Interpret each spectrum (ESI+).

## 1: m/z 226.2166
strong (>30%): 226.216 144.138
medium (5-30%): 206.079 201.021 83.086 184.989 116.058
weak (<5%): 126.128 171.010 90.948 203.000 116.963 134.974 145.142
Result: Ion C14H28NO+, likely [M+H]+ of C14H27NO; structure open. Observed at 147 s.

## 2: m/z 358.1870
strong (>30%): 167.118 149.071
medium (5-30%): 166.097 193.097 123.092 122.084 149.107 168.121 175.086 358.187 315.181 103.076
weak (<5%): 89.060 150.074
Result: Ion C18H24N5O3+, likely [M+H]+ of C18H23N5O3; structure open. Observed at 150 s.
Peak assignments: m/z 358.187 C18H24N5O3+ precursor; m/z 315.181 C17H23N4O2+ loss of HNCO; m/z 193.097 C10H13N2O2+; m/z 175.086 C10H11N2O+; m/z 167.118 C9H15N2O+; m/z 166.097 C8H12N3O+; m/z 149.107 C9H13N2+; m/z 149.071 C8H9N2O+; m/z 123.092 C7H11N2+; m/z 122.084 C7H10N2+•; m/z 103.076 C5H11O2+

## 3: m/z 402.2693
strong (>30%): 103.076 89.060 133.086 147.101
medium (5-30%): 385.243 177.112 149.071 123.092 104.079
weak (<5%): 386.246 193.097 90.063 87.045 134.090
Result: Likely COCCOCCOCCOCCOCCOCCOCCOCCO (C17H36O9, [M+NH4]+). Likely class: Organooxygen compounds. Observed at 150 s.
Ranked candidates for C17H36O9 [M+NH4]+: 0.77 COCCOCCOCCOCCOCCOCCOCCOCCO; 0.23 something else
Peak assignments: m/z 385.243 C17H37O9+ loss of NH3; m/z 177.112 C8H17O4+; m/z 147.101 C7H15O3+ from *CCOCCOCCOC; m/z 103.076 C5H11O2+ from *CCOCCOC; m/z 89.060 C4H9O2+

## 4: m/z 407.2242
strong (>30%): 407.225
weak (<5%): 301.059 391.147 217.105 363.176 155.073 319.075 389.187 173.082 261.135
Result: Best ion formula, uncertain: C17H36NaO9+. This ion alone may not settle the call. Observed at 150 s.

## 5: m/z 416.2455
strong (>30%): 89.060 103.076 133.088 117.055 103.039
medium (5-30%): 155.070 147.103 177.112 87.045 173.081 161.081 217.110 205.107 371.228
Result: Tentatively COC(=O)COCCOCCOCCOCCOCCOCCOCCO or a related isomer (C17H34O10, [M+NH4]+). Observed at 148 s.
Peak assignments: m/z 371.228 C16H35O9+ loss of CH3NO; m/z 217.110 C13H15NO2+•; m/z 205.107 C9H17O5+; m/z 177.112 C8H17O4+; m/z 161.081 C7H13O4+; m/z 117.055 C5H9O3+; m/z 103.076 C5H11O2+; m/z 103.039 C4H7O3+; m/z 89.060 C4H9O2+; m/z 87.045 C4H7O2+

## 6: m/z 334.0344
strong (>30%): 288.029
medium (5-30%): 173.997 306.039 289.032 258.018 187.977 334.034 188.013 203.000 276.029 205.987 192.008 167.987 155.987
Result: Reads as iron adduct ion (FeC11H18O8+). Observed at 148 s.

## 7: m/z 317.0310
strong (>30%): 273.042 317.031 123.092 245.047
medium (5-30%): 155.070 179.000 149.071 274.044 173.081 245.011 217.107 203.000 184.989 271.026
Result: Mass differences fit CO2 to 273.042, CH2O2 to 271.026, C5H8O4 to 184.989. Formula: undetermined. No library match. Observed at 149 s.

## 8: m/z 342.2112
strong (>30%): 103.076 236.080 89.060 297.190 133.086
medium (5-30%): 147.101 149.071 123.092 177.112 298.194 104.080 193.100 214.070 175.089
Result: Tentatively COCCOCCOCCOCCOCCOCCOC=O or a related isomer (C14H28O8, [M+NH4]+). Observed at 150 s.
Ranked candidates for C14H28O8 [M+NH4]+: 0.33 COCCOCCOCCOCCOCCOCCOC=O; 0.67 something else
Peak assignments: m/z 297.190 C13H29O7+ loss of CH3NO; m/z 177.112 C8H17O4+; m/z 147.101 C7H15O3+; m/z 103.076 C5H11O2+; m/z 89.060 C4H9O2+

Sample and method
Source: Homo sapiens
Instrument: Q Exactive
Preparation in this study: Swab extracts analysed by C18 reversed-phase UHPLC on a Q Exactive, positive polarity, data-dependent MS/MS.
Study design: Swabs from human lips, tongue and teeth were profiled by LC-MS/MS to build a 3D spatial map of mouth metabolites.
Method: C18 RP-UHPLC, Q Exactive, positive mode
Material: mouth swab
Study: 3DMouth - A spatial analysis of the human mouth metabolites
